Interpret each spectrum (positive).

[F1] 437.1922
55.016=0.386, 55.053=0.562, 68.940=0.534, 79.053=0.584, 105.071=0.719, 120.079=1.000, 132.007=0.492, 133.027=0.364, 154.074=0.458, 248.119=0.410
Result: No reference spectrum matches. No confident formula. Fragments with one fitting formula: 55.053 C4H7+, 55.016 C3H3O+. Eluted at 134 s.

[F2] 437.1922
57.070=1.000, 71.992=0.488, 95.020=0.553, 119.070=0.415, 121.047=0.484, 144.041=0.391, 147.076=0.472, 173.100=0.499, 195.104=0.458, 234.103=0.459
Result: Best ion formula, uncertain: C24H30NaO6+. A better scan would help confirm this. Eluted at 134 s.

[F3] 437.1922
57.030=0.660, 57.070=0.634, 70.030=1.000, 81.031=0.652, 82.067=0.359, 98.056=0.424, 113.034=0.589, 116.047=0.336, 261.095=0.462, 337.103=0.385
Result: Best ion formula, uncertain: C24H30NaO6+. A better scan would help confirm this. Eluted at 135 s.

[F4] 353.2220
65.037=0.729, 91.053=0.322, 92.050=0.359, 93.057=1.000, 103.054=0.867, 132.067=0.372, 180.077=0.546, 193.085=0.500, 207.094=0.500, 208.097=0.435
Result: Best ion formula, uncertain: C22H29N2O2+. Eluted at 135 s.

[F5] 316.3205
55.052=0.218 (C4H7+), 57.070=1.000 (C4H9+), 67.040=0.133, 68.048=0.155, 70.062=0.481, 88.079=0.097, 105.029=0.121, 116.051=0.097, 133.062=0.062, 177.040=0.064
Result: The ion is C19H42NO2+. A better scan would help confirm this. Estimated probability 0.97. Eluted at 139 s.
Ranked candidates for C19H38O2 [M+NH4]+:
  FA 19:0, CCCCCCCCCCCCCCCCCCC(=O)O 0.15
  pristanate, CC(C)CCCC(C)CCCC(C)CCCC(C)C(=O)O 0.03
  none of these 0.82

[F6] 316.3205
55.053=0.288 (C4H7+), 57.069=1.000 (C4H9+), 58.073=0.078, 68.048=0.098 (C4H6N+), 70.065=0.954 (C4H8N+), 71.067=0.094, 77.037=0.091, 88.072=0.094, 95.079=0.199, 103.053=0.075
Result: [M+H]+ of C19H41NO2; a weak lead is 2-[2-hydroxyethyl(pentadecyl)amino]ethanol, CCCCCCCCCCCCCCCN(CCO)CCO or something close to it. Estimated probability 0.54. Eluted at 140 s.
Ranked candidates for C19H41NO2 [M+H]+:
  2-[2-hydroxyethyl(pentadecyl)amino]ethanol, CCCCCCCCCCCCCCCN(CCO)CCO 0.54
  none of these 0.46

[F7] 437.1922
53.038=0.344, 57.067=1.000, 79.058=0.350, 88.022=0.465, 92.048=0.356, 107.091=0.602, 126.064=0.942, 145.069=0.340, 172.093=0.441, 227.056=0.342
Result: Best ion formula, uncertain: C24H30NaO6+. A better scan would help confirm this. Eluted at 141 s.

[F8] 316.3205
55.040=0.190, 55.053=0.407 (C4H7+), 56.046=0.097, 57.069=1.000 (C4H9+), 58.078=0.082, 70.064=0.427 (C4H8N+), 71.070=0.082, 86.064=0.081, 217.086=0.109, 225.044=0.158
Result: [M+H]+ of C19H41NO2; a weak lead is 2-[2-hydroxyethyl(pentadecyl)amino]ethanol, CCCCCCCCCCCCCCCN(CCO)CCO or something close to it. Class: Organonitrogen compounds. Estimated probability 0.54. Eluted at 141 s.
Ranked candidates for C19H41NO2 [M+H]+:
  2-[2-hydroxyethyl(pentadecyl)amino]ethanol, CCCCCCCCCCCCCCCN(CCO)CCO 0.54
  none of these 0.46

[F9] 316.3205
55.040=0.155, 55.053=0.079 (C4H7+), 56.045=0.208, 57.070=1.000 (C4H9+), 58.072=0.089, 62.059=0.116 (C2H8NO+), 68.047=0.138, 69.070=0.092 (C5H9+), 70.065=0.543 (C4H8N+), 222.934=0.193
Result: [M+H]+ of C19H41NO2; a weak lead is 2-[2-hydroxyethyl(pentadecyl)amino]ethanol, CCCCCCCCCCCCCCCN(CCO)CCO or something close to it. Class: Organonitrogen compounds. Estimated probability 0.54. Eluted at 143 s.
Ranked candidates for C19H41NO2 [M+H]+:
  2-[2-hydroxyethyl(pentadecyl)amino]ethanol, CCCCCCCCCCCCCCCN(CCO)CCO 0.54
  none of these 0.46

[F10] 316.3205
55.041=0.372, 55.054=0.304 (C4H7+), 56.058=0.205, 57.070=1.000 (C4H9+), 58.064=0.253 (C3H8N+), 58.074=0.222, 68.047=0.203, 70.064=0.759 (C4H8N+), 88.073=0.246, 96.065=0.229
Result: [M+H]+ of C19H41NO2; a weak lead is 2-[2-hydroxyethyl(pentadecyl)amino]ethanol, CCCCCCCCCCCCCCCN(CCO)CCO or something close to it. Class: Organonitrogen compounds. Estimated probability 0.54. Eluted at 144 s.
Ranked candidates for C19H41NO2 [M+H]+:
  2-[2-hydroxyethyl(pentadecyl)amino]ethanol, CCCCCCCCCCCCCCCN(CCO)CCO 0.54
  none of these 0.46

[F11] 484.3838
55.054=0.091 (C4H7+), 57.070=1.000 (C4H9+), 71.087=0.174 (C5H11+), 72.087=0.085, 83.089=0.032, 86.101=0.032, 89.057=0.193, 119.046=0.040, 132.087=0.036, 175.101=0.054
Result: [M+NH4]+ of C24H50O8; a weak lead is CCCCCCCCCCOCCOCCOCCOCCOCCOCCOCCO or something close to it. Class: Organooxygen compounds. A better scan would help confirm this. Estimated probability 0.54. Eluted at 144 s.
Ranked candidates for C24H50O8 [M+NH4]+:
  CCCCCCCCCCOCCOCCOCCOCCOCCOCCOCCO 0.54
  CC(C)CCCCCCCOCCOCCOCCOCCOCCOCCOCCO 0.03
  none of these 0.43

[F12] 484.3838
55.054=0.384 (C4H7+), 56.048=0.085, 57.070=1.000 (C4H9+), 61.027=0.070 (C2H5O2+), 71.084=0.256 (C5H11+), 85.099=0.137, 89.061=0.193 (C4H9O2+), 91.065=0.119, 93.065=0.070, 214.117=0.080
Result: C24H54NO8+; most likely C24H50O8 as [M+NH4]+. No structure assigned. Class: Organooxygen compounds. Estimated probability 0.88. Eluted at 144 s.
Ranked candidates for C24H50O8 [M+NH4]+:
  CCCCCCCCCCOCCOCCOCCOCCOCCOCCOCCO 0.50
  CC(C)CCCCCCCOCCOCCOCCOCCOCCOCCOCCO 0.05
  CCCCCCCCOCCOCCOCCOCCOCCOCCOCCOCC 0.04
  none of these 0.41

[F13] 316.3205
55.041=0.091, 55.055=0.090 (C4H7+), 57.069=0.936 (C4H9+), 62.056=0.049, 68.047=0.026, 70.064=1.000 (C4H8N+), 71.075=0.106, 88.073=0.127
Result: [M+H]+ of C19H41NO2; a weak lead is 2-[2-hydroxyethyl(pentadecyl)amino]ethanol, CCCCCCCCCCCCCCCN(CCO)CCO or something close to it. Estimated probability 0.56. Eluted at 145 s.
Ranked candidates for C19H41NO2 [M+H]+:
  2-[2-hydroxyethyl(pentadecyl)amino]ethanol, CCCCCCCCCCCCCCCN(CCO)CCO 0.56
  none of these 0.44

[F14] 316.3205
53.037=0.097 (C4H5+), 54.034=0.106 (C3H4N+), 55.052=0.228 (C4H7+), 56.051=0.141 (C3H6N+), 57.069=1.000 (C4H9+), 68.047=0.078, 69.071=0.325 (C5H9+), 70.065=0.465 (C4H8N+), 194.058=0.090, 204.077=0.179
Result: C19H42NO2+; most likely C19H41NO2 as [M+H]+. No structure assigned. Estimated probability 0.74. Eluted at 145 s.
Ranked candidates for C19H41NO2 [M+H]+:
  2-[2-hydroxyethyl(pentadecyl)amino]ethanol, CCCCCCCCCCCCCCCN(CCO)CCO 0.10
  none of these 0.90

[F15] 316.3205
54.034=0.023, 55.052=0.145 (C4H7+), 56.048=0.144 (C3H6N+), 57.068=0.322 (C4H9+), 69.070=0.045 (C5H9+), 70.064=1.000 (C4H8N+), 71.069=0.049, 131.072=0.064
Result: [M+H]+ of C19H41NO2; a weak lead is 2-[2-hydroxyethyl(pentadecyl)amino]ethanol, CCCCCCCCCCCCCCCN(CCO)CCO or something close to it. Class: Organonitrogen compounds. Estimated probability 0.53. Eluted at 146 s.
Ranked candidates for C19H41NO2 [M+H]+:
  2-[2-hydroxyethyl(pentadecyl)amino]ethanol, CCCCCCCCCCCCCCCN(CCO)CCO 0.53
  none of these 0.47

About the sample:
Sample origin: Antarctic bacteria
Instrument: Agilent QTOF
Project: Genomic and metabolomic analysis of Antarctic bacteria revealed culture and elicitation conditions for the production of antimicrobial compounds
